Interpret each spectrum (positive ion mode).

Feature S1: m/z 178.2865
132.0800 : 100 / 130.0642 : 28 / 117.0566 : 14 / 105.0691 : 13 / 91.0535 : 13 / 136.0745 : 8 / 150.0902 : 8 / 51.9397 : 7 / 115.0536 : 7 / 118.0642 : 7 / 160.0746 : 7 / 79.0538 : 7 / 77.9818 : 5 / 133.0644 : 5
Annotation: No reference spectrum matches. No formula scored well. Observed at 14.2 min.

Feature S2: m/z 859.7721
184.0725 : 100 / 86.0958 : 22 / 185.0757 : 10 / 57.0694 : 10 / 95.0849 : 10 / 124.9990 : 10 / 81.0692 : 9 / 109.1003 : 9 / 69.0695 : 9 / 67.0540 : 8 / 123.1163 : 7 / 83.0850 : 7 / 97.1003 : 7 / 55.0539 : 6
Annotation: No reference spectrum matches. No formula scored well. Low-mass fragments fit 123.1163 C9H15+, 109.1003 C8H13+, 97.1003 C7H13+, 95.0849 C7H11+, 86.0958 C5H12N+, 83.0850 C6H11+, 81.0692 C6H9+, 69.0695 C5H9+, 67.0540 C5H7+, 57.0694 C4H9+, 55.0539 C4H7+. Observed at 14.2 min.

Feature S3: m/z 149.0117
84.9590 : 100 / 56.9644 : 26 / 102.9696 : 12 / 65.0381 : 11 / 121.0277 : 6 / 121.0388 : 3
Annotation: Probably not a sample metabolite as such: calcium adduct ion, CaC3H9O4+. A better scan would help confirm this. (p = 0.94). Observed at 14.2 min.

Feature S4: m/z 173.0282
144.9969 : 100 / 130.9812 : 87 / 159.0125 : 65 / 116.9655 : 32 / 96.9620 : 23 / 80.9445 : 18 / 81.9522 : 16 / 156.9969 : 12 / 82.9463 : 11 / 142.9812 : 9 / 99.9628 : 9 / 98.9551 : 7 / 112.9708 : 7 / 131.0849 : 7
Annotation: Reads as inorganic or metal-containing ion. A better scan would help confirm this. (p = 0.78). Observed at 14.2 min.

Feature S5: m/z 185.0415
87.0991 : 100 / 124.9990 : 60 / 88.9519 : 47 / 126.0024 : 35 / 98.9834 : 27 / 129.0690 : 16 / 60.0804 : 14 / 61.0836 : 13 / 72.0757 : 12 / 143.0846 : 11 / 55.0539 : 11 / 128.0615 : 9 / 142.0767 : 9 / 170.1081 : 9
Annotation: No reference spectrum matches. No formula scored well. Low-mass fragments fit 55.0539 C4H7+. Observed at 14.2 min.

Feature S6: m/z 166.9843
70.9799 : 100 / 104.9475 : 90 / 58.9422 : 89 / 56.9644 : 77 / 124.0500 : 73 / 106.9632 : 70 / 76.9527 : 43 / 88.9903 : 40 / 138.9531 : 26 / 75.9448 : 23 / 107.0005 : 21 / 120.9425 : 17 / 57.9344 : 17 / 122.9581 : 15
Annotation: Reads as inorganic or metal-containing ion. (p = 0.80). Observed at 14.2 min.

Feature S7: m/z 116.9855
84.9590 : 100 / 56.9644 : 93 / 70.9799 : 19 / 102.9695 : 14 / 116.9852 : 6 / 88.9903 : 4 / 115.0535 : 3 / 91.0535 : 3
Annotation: Reads as inorganic or metal-containing ion. (p = 0.80). Observed at 14.2 min.

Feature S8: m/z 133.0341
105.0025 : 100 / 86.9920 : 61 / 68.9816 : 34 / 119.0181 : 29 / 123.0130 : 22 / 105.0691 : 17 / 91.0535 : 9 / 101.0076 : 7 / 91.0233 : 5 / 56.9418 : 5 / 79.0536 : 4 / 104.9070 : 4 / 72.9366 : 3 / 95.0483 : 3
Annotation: Probably not a sample metabolite as such: magnesium adduct ion, MgC3H9O4+. (p = 0.97). Observed at 14.2 min.

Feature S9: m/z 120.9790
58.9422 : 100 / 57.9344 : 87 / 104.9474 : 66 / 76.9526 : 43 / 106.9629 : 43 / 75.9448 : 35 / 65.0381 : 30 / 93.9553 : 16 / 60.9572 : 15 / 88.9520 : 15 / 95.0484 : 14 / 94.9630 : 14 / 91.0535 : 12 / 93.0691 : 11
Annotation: Reads as inorganic or metal-containing ion. (p = 0.80). Observed at 14.3 min.

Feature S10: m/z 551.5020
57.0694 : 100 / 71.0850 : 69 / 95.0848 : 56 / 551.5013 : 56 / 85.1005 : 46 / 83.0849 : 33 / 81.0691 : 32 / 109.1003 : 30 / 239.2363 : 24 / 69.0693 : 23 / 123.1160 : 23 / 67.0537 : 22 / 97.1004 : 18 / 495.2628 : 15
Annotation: Best ion formula, uncertain: C35H67O4+. Observed at 14.3 min.
Peak formulas, by exact mass: 57.0694 = C4H9+; 67.0537 = C5H7+; 69.0693 = C5H9+; 71.0850 = C5H11+; 81.0691 = C6H9+; 83.0849 = C6H11+; 85.1005 = C6H13+; 95.0848 = C7H11+; 97.1004 = C7H13+; 109.1003 = C8H13+; 123.1160 = C9H15+; 239.2363 = C16H31O+; 551.5013 = precursor

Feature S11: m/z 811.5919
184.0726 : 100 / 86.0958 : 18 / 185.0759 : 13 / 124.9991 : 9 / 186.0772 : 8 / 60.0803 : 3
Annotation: Best ion formula, uncertain: C43H85N2NaO8P+. This ion alone may not settle the call. (p = 0.68). Observed at 14.3 min.
Peak formulas, by exact mass: 86.0958 = C5H12N+

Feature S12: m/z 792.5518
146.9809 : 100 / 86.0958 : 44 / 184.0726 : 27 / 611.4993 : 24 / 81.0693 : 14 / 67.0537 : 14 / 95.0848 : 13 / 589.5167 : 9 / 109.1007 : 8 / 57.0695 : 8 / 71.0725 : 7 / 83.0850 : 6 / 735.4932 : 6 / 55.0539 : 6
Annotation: Best ion formula, uncertain: C43H80NNaO8P+. Observed at 14.3 min.
Peak formulas, by exact mass: 55.0539 = C4H7+; 57.0695 = C4H9+; 67.0537 = C5H7+; 81.0693 = C6H9+; 83.0850 = C6H11+; 86.0958 = C5H12N+; 95.0848 = C7H11+; 109.1007 = C8H13+; 146.9809 = C2H5NaO4P+; 589.5167 = C38H69O4+; 611.4993 = C40H67O4+ (C3H13NNaO4P lost)

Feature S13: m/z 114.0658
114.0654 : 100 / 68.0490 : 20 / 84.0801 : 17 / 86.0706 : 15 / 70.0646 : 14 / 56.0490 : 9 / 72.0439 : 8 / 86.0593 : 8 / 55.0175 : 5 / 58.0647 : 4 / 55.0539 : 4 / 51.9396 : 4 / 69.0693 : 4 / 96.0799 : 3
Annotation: C4H8N3O+; most likely C4H7N3O as [M+H]+. No structure assigned. Observed at 14.3 min.

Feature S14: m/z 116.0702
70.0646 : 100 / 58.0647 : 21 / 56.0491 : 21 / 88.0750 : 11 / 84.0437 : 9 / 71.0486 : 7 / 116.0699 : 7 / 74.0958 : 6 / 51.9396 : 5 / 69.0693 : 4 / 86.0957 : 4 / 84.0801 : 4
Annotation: Tentatively Proline, O=C(O)C1CCCN1 (C5H9NO2, [M+H]+). Class: Carboxylic acids and derivatives. (p = 0.69). Observed at 14.3 min.
Peak formulas, by exact mass: 56.0491 = C3H6N+ (C2H4O2 lost); 58.0647 = C3H8N+ (C2H2O2 lost); 70.0646 = C4H8N+ (CH2O2 lost); 71.0486 = C4H7O+ (CH3NO lost); 84.0437 = C4H6NO+ (CH4O lost); 88.0750 = C4H10NO+ (CO lost); 116.0699 = precursor
Structure candidates for C5H9NO2 [M+H]+, most likely first: Proline, O=C(O)C1CCCN1 (0.69); none of these (0.31)

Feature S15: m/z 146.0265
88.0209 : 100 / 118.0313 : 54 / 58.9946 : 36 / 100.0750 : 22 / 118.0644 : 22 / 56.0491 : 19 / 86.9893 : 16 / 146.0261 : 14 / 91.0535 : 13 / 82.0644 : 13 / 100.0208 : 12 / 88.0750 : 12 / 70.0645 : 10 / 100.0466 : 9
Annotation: C5H8NO2S+; most likely C5H7NO2S as [M+H]+. No structure assigned. (p = 0.77). Observed at 14.3 min.
Peak formulas, by exact mass: 56.0491 = C3H6N+ (C2H2O2S lost); 58.9946 = C2H3S+ (C3H5NO2 lost); 70.0645 = C4H8N+ (CO2S lost); 82.0644 = C5H8N+ (O2S lost); 86.9893 = C3H3OS+ (C2H5NO lost); 88.0209 = C3H6NS+ (C2H2O2 lost); 100.0208 = C4H6NS+ (CH2O2 lost); 118.0313 = C4H8NOS+ (CO lost); 146.0261 = precursor
Structure candidates for C5H7NO2S [M+H]+, most likely first: 2-oxo-2-(1,3-thiazolidin-4-yl)acetaldehyde, O=CC(=O)C1CSCN1 (0.06); 2-oxo-2-(1,3-thiazolidin-5-yl)acetaldehyde, O=CC(=O)C1CNCS1 (0.06); none of these (0.88)

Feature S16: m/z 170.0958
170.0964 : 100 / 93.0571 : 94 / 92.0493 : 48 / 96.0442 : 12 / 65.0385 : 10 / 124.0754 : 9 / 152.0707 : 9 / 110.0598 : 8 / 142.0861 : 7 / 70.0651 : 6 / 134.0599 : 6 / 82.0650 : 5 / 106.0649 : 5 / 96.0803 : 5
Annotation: Composition C12H12N+; not identified further. A better scan would help confirm this. (p = 0.98). Observed at 14.3 min.
Peak formulas, by exact mass: 65.0385 = C5H5+ (C7H7N lost); 70.0651 = C4H8N+ (C8H4 lost); 82.0650 = C5H8N+ (C7H4 lost); 92.0493 = C6H6N+ (C6H6 lost); 93.0571 = C6H7N+•; 106.0649 = C7H8N+ (C5H4 lost); 170.0964 = precursor

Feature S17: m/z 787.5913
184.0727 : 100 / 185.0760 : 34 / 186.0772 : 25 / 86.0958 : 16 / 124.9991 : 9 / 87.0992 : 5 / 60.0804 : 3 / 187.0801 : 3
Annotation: Best ion formula, uncertain: C41H85N2NaO8P+. This ion alone may not settle the call. (p = 0.65). Observed at 14.3 min.
Peak formulas, by exact mass: 86.0958 = C5H12N+

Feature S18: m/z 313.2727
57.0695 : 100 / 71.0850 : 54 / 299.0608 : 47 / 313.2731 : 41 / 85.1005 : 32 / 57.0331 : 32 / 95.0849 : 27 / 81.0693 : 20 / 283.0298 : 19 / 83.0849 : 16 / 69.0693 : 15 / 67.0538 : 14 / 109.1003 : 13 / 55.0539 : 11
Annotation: Tentatively the lipid MG 16:0 (C19H38O4, [M+H-H2O]+). (p = 0.63). Observed at 14.3 min.
Peak formulas, by exact mass: 55.0539 = C4H7+; 57.0331 = C3H5O+; 57.0695 = C4H9+; 67.0538 = C5H7+; 69.0693 = C5H9+; 71.0850 = C5H11+; 81.0693 = C6H9+; 83.0849 = C6H11+; 85.1005 = C6H13+; 95.0849 = C7H11+; 109.1003 = C8H13+; 313.2731 = precursor

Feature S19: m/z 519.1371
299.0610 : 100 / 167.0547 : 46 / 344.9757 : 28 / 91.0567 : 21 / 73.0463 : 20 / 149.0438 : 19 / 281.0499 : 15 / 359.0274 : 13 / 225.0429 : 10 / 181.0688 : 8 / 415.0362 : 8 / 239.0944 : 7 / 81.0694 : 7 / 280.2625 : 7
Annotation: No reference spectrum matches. No formula scored well. Low-mass fragments fit 149.0438 C5H9O5+, 81.0694 C6H9+. Observed at 14.3 min.

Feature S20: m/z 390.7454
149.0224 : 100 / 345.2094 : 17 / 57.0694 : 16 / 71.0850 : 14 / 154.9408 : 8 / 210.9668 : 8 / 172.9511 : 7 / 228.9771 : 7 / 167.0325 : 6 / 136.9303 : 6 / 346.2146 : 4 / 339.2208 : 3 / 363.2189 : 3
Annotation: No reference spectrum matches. No formula scored well. Low-mass fragments fit 71.0850 C5H11+, 57.0694 C4H9+. Observed at 14.3 min.

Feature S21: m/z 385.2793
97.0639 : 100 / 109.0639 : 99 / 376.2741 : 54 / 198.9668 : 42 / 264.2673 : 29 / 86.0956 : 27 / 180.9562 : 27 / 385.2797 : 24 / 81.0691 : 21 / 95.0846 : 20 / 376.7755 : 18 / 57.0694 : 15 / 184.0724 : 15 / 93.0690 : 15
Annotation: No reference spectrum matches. No formula scored well. Low-mass fragments fit 109.0639 C7H9O+, 97.0639 C6H9O+, 95.0846 C7H11+, 93.0690 C7H9+, 86.0956 C5H12N+, 81.0691 C6H9+, 57.0694 C4H9+. Observed at 14.4 min.

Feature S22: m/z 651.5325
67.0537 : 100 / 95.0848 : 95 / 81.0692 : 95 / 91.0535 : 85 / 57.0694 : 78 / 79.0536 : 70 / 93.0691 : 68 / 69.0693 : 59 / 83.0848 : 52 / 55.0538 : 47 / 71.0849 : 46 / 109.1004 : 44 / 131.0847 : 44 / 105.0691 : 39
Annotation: Best ion formula, uncertain: C43H71O4+. Observed at 14.4 min.
Peak formulas, by exact mass: 55.0538 = C4H7+; 57.0694 = C4H9+; 67.0537 = C5H7+; 69.0693 = C5H9+; 71.0849 = C5H11+; 79.0536 = C6H7+; 81.0692 = C6H9+; 83.0848 = C6H11+; 91.0535 = C7H7+; 93.0691 = C7H9+; 95.0848 = C7H11+; 105.0691 = C8H9+; 109.1004 = C8H13+; 131.0847 = C10H11+

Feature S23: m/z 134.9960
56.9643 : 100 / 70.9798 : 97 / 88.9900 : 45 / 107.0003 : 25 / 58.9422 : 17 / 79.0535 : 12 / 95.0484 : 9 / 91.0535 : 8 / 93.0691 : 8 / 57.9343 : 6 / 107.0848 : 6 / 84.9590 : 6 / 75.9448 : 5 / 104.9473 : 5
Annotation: Probably not a sample metabolite as such: calcium adduct ion, CaC2H7O4+. (p = 0.93). Observed at 14.4 min.

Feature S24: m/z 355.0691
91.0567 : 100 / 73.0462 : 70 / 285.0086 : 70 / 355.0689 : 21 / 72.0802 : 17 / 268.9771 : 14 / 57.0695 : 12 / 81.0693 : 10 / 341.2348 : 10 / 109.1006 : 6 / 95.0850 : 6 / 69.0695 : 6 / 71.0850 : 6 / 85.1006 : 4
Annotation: Reads as metal adduct ion. (p = 0.97). Observed at 14.4 min.

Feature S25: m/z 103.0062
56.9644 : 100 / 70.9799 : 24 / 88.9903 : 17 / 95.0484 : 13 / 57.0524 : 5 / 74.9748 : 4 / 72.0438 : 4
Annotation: Reads as inorganic or metal-containing ion. (p = 0.80). Observed at 14.4 min.

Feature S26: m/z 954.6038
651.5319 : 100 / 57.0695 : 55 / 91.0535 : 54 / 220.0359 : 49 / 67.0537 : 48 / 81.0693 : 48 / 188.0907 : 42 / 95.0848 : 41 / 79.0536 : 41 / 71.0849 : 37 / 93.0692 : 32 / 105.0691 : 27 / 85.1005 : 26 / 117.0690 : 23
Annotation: Tentatively CCC=CCC=CCC=CCC=CCC=CCC=CCCC(=O)OC(COC(=O)CCCCCCCCCCCCCCCCC)COP(=O)(O)OCCNCC1(O)OCC(O)C(O)C1O or a related isomer (C51H88NO13P, [M+H]+). Class: Glycerophospholipids. (p = 0.53). Observed at 14.4 min.
Peak formulas, by exact mass: 57.0695 = C4H9+; 67.0537 = C5H7+; 71.0849 = C5H11+; 79.0536 = C6H7+; 81.0693 = C6H9+; 85.1005 = C6H13+; 91.0535 = C7H7+; 93.0692 = C7H9+; 95.0848 = C7H11+; 105.0691 = C8H9+; 117.0690 = C9H9+; 188.0907 = C8H14NO4+; 220.0359 = C7H11NO5P+; 651.5319 = C43H71O4+
Structure candidates for C51H88NO13P [M+H]+, most likely first: CCC=CCC=CCC=CCC=CCC=CCC=CCCC(=O)OC(COC(=O)CCCCCCCCCCCCCCCCC)COP(=O)(O)OCCNCC1(O)OCC(O)C(O)C1O (0.53); none of these (0.47)

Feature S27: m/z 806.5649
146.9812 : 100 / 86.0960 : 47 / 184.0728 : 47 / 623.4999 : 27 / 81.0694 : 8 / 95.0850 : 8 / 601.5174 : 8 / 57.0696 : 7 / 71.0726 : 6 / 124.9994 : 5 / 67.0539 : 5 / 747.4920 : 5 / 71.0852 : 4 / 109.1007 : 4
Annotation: C44H82NNaO8P+; most likely C44H82NO8P as [M+Na]+. No structure assigned. (p = 0.81). Observed at 14.4 min.
Peak formulas, by exact mass: 57.0696 = C4H9+; 67.0539 = C5H7+; 71.0852 = C5H11+; 81.0694 = C6H9+; 86.0960 = C5H12N+; 95.0850 = C7H11+; 109.1007 = C8H13+; 146.9812 = C2H5NaO4P+; 623.4999 = C41H67O4+ (C3H15NNaO4P lost)

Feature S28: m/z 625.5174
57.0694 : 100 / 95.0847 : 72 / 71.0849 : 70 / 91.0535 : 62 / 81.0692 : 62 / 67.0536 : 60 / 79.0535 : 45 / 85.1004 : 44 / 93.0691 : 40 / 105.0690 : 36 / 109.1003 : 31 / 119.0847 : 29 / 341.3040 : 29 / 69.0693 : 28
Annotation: C41H69O4+; most likely C41H70O5 as [M+H-H2O]+. No structure assigned. Class: Glycerolipids. (p = 0.86). Observed at 14.4 min.
Peak formulas, by exact mass: 57.0694 = C4H9+; 67.0536 = C5H7+; 69.0693 = C5H9+; 71.0849 = C5H11+; 79.0535 = C6H7+; 81.0692 = C6H9+; 85.1004 = C6H13+; 91.0535 = C7H7+; 93.0691 = C7H9+; 95.0847 = C7H11+; 105.0690 = C8H9+; 109.1003 = C8H13+; 119.0847 = C9H11+

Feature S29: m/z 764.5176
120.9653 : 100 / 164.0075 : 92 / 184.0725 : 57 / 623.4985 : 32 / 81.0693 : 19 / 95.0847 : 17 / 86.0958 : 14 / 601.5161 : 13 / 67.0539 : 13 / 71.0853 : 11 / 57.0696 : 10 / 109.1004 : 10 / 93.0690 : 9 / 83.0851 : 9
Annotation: Composition C41H76NNaO8P+; not identified further. Class: Glycerophospholipids. This ion alone may not settle the call. (p = 0.97). Observed at 14.4 min.
Peak formulas, by exact mass: 57.0696 = C4H9+; 67.0539 = C5H7+; 71.0853 = C5H11+; 81.0693 = C6H9+; 83.0851 = C6H11+; 86.0958 = C5H12N+; 93.0690 = C7H9+; 95.0847 = C7H11+; 109.1004 = C8H13+; 164.0075 = C2H8NNaO4P+; 601.5161 = C39H69O4+ (C2H7NNaO4P lost)

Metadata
Mass spectrometer: Orbitrap Fusion Lumos
Run type: blank
Method: C18 HSS T3, positive mode
Title: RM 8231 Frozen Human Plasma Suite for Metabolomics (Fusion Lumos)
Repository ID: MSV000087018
